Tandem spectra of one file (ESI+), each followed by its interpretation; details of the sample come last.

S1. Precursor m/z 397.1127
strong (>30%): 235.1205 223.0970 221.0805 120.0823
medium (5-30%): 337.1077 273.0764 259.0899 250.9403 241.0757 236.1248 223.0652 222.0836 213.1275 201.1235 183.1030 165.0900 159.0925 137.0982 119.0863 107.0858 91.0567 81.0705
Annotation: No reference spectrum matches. Formula: undetermined. Precursor loses C6H8O6 to 221.0805. Low-mass fragments fit 159.0925 C10H11N2+, 137.0982 C9H13O+, 120.0823 C8H10N+. Possible markers: 120.0823 (phenylalanine immonium). tR 191 s.

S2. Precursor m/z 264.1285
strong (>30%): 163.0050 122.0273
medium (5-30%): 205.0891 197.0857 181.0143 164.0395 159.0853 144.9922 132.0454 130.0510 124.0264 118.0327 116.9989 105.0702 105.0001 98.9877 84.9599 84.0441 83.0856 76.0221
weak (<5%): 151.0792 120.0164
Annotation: Ion C11H22NO4S+, likely [M+H]+ of C11H21NO4S; structure open. Likely class: Carboxylic acids and derivatives. Estimated probability 0.81. tR 193 s.
Structure candidates for C11H21NO4S [M+H]+, most likely first: CCCC(CCO)SCC(NC(C)=O)C(=O)O: 0.10; none of these: 0.90

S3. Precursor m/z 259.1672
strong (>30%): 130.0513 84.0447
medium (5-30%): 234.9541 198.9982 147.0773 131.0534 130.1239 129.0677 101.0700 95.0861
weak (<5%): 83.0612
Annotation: [M+H]+ of C12H22N2O4; probably Gln-C7:0, CCCCCCC(=O)NC(CCC(N)=O)C(=O)O or a near isomer. Likely class: Carboxylic acids and derivatives. Estimated probability 0.88. tR 196 s.
Structure candidates for C12H22N2O4 [M+H]+, most likely first: Gln-C7:0, CCCCCCC(=O)NC(CCC(N)=O)C(=O)O: 0.19; 4-methylhexanoylglutamine, CCC(C)CCC(=O)NC(CCC(N)=O)C(=O)O: 0.14; CC(C)CCCC(=O)NC(CCC(N)=O)C(=O)O (in silico): 0.05; none of these: 0.62

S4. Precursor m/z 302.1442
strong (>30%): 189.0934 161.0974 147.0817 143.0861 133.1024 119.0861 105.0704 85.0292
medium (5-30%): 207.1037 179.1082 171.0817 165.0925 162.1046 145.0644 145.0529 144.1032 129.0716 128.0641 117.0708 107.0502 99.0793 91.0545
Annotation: Tentative composition C14H24NO4S+. Estimated probability 0.50. tR 199 s.

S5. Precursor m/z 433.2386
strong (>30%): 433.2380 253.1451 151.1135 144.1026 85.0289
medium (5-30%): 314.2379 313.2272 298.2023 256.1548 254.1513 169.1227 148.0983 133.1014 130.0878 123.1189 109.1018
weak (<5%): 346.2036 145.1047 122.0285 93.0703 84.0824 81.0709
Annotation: Tentative composition C20H37N2O6S+. Estimated probability 0.74. tR 199 s.

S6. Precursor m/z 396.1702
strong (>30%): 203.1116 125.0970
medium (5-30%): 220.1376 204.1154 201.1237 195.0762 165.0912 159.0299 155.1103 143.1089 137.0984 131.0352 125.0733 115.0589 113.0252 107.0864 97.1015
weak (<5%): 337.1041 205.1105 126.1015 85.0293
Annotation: Tentative composition C16H30NO8S+. A better scan would help confirm this. Estimated probability 0.74. tR 199 s.

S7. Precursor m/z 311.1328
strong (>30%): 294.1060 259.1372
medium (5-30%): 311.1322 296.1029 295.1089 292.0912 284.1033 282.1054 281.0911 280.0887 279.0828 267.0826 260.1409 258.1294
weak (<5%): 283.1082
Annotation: Likely Desloratadine, Clc1ccc2c(c1)CCc1cccnc1C2=C1CCNCC1 (C19H19ClN2, [M+H]+). Likely class: Benzazepines. Estimated probability 0.83. tR 200 s.
Structure candidates for C19H19ClN2 [M+H]+, most likely first: Desloratadine, Clc1ccc2c(c1)CCc1cccnc1C2=C1CCNCC1: 0.83; Clc1ccc2c(c1)CCc1ccncc1C2=C1CCNCC1: 0.04; none of these: 0.13

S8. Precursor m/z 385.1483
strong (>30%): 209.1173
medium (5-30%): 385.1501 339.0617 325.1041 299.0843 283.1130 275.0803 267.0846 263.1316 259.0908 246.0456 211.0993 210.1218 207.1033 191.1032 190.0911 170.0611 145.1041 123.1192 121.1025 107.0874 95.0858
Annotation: Tentative composition C16H26NaO9+. A better scan would help confirm this. Estimated probability 0.88. tR 203 s.

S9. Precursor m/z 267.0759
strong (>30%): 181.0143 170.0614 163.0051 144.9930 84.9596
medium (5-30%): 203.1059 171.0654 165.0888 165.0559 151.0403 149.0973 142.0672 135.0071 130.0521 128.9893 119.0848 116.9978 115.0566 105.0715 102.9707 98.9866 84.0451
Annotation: Ion C13H12N2NaO3+, likely [M+Na]+ of C13H12N2O3; structure open. Likely class: Carboxylic acids and derivatives. Estimated probability 0.88. tR 204 s.
Structure candidates for C13H12N2O3 [M+Na]+, most likely first: Indolyl-3-acryloylglycine, O=C(O)CNC(=O)C=Cc1c[nH]c2ccccc12: 0.49; 2-[3-(1H-indol-2-yl)prop-2-enoylamino]acetic acid, O=C(O)CNC(=O)C=Cc1cc2ccccc2[nH]1: 0.18; none of these: 0.33

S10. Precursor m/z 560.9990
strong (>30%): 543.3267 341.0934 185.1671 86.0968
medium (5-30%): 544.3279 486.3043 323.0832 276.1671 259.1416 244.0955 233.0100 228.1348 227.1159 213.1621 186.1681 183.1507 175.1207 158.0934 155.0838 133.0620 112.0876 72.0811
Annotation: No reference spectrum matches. Formula: undetermined. Low-mass fragments fit 86.0968 C5H12N+, 72.0811 C4H10N+. Possible markers: 86.0968 (leucine or isoleucine immonium). tR 205 s.

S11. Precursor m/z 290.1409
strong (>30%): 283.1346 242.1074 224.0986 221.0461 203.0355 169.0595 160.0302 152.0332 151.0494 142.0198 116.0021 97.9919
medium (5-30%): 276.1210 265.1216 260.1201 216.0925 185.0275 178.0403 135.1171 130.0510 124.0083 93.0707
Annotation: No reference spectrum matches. Formula: undetermined. Low-mass fragments fit 130.0510 C5H8NO3+, 93.0707 C7H9+. tR 209 s.

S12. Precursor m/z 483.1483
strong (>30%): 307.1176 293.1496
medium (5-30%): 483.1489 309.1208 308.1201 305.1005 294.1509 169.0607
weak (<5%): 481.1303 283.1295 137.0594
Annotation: Tentative composition C20H28NaO12+. Estimated probability 0.70. tR 211 s.

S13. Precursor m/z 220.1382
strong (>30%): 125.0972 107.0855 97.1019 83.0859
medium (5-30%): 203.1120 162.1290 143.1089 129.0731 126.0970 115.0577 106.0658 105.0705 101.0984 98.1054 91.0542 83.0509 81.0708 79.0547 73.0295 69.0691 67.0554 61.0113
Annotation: Tentative composition C10H22NO2S+. This spectrum alone may not be enough to confirm it. Estimated probability 0.80. tR 213 s.

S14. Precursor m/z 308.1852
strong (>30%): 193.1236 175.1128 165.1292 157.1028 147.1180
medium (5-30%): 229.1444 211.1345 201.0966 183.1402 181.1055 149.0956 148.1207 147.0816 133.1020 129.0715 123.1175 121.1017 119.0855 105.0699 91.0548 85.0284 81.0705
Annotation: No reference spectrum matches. Formula: undetermined. Low-mass fragments fit 165.1292 C11H17O+, 157.1028 C12H13+, 147.1180 C11H15+. tR 220 s.

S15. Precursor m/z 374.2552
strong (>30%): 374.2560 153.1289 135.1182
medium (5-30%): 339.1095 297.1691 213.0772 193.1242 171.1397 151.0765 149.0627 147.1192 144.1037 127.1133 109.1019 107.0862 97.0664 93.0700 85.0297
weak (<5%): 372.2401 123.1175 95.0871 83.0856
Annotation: Ion C19H36NO6+, likely [M+H]+ of C19H35NO6; structure open. Estimated probability 0.78. tR 225 s.
Structure candidates for C19H35NO6 [M+H]+, most likely first: CCCCCC(O)C1CCC(CC(=O)OC(CC(=O)[O-])C[N+](C)(C)C)O1 (in silico): 0.12; none of these: 0.88

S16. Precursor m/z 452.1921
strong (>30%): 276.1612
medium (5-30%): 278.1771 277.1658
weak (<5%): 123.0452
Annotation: Ion C22H30NO9+, likely [M+H]+ of C22H29NO9; structure open. Likely class: Organooxygen compounds. Estimated probability 0.73. tR 227 s.

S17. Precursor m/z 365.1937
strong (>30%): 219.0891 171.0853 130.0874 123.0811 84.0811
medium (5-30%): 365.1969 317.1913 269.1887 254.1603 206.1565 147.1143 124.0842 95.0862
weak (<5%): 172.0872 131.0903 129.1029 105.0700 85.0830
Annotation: Ion C16H33N2O3S2+, likely [M+H]+ of C16H32N2O3S2; structure open. Likely class: Carboxylic acids and derivatives. Estimated probability 0.77. tR 228 s.
Structure candidates for C16H32N2O3S2 [M+H]+, most likely first: CSCCC(CCCCC(=O)NCCCCC(N)C(=O)O)SC (in silico): 0.18; none of these: 0.82

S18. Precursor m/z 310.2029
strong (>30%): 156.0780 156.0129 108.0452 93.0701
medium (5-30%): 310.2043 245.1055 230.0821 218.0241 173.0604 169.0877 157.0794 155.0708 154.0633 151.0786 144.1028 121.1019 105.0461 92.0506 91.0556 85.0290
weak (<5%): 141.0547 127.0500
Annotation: The ion is C17H28NO4+. Likely class: Fatty Acyls. A better scan would help confirm this. Estimated probability 0.98. tR 228 s.

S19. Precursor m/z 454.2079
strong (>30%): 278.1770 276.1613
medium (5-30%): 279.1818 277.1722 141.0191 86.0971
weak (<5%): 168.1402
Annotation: Ion C22H32NO9+, likely [M+H]+ of C22H31NO9; structure open. Likely class: Organooxygen compounds. A better scan would help confirm this. Estimated probability 0.91. tR 229 s.
Structure candidates for C22H31NO9 [M+H]+, most likely first: O=C(O)C1OC(Oc2cc(CCCCC(=O)N3CCCCC3)ccc2O)C(O)C(O)C1O (in silico): 0.11; O=C(O)C1OC(Oc2ccc(CCCCC(=O)N3CCCCC3)cc2O)C(O)C(O)C1O (in silico): 0.09; none of these: 0.80

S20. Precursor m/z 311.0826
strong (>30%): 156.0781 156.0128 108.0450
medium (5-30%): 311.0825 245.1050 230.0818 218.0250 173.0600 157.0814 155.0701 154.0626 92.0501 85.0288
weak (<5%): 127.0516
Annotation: Likely Sulfadimethoxine, COc1cc(NS(=O)(=O)c2ccc(N)cc2)nc(OC)n1 (C12H14N4O4S, [M+H]+). Likely class: Benzene and substituted derivatives. Estimated probability 0.79. tR 231 s.
Structure candidates for C12H14N4O4S [M+H]+, most likely first: Sulfadimethoxine, COc1cc(NS(=O)(=O)c2ccc(N)cc2)nc(OC)n1: 0.79; sulphamoprine, COc1cc(OC)nc(NS(=O)(=O)c2ccc(N)cc2)n1: 0.09; Sulfadoxine, COc1ncnc(NS(=O)(=O)c2ccc(N)cc2)c1OC: 0.05; none of these: 0.07

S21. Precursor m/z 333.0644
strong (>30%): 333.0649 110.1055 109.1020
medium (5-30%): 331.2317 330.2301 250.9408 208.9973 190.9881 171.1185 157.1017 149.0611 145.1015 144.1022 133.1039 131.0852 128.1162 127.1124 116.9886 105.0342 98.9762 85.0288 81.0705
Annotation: Likely Sulfadimethoxine, COc1cc(NS(=O)(=O)c2ccc(N)cc2)nc(OC)n1 (C12H14N4O4S, [M+Na]+). Likely class: Benzene and substituted derivatives. Another ion of the same compound would help confirm this. Estimated probability 0.74. tR 232 s.

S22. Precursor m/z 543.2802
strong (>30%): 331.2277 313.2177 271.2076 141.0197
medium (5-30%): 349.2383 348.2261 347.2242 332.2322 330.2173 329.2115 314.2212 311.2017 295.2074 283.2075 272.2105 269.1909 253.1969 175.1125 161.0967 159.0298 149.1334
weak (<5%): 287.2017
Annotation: [M+H]+ of C27H42O11; a weak lead is Cortolone-3-glucuronide, CC12CC(OC3OC(C(=O)O)C(O)C(O)C3O)CCC1CCC1C2C(=O)CC2(C)C1CCC2(O)C(O)CO or something close to it. Likely class: Steroids and steroid derivatives. Estimated probability 0.51. tR 238 s.
Structure candidates for C27H42O11 [M+H]+, most likely first: CC12CCC(OC3OC(C(=O)O)C(O)C(O)C3O)CC1CCC1C2C(=O)CC2(C)C1CCC2(O)C(O)CO: 0.23; Cortolone-3-glucuronide, CC12CC(OC3OC(C(=O)O)C(O)C(O)C3O)CCC1CCC1C2C(=O)CC2(C)C1CCC2(O)C(O)CO: 0.13; CC12CCC(O)CC1CCC1C2C(O)CC2(C)C1CCC2(O)C(=O)COC1OC(C(=O)O)C(O)C(O)C1O: 0.05; none of these: 0.59

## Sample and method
Organism or sample type: Homo sapiens
MS platform: impact
Material: Urine
Method: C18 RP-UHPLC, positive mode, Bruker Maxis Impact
Clinical group: type 1 diabetes
Project: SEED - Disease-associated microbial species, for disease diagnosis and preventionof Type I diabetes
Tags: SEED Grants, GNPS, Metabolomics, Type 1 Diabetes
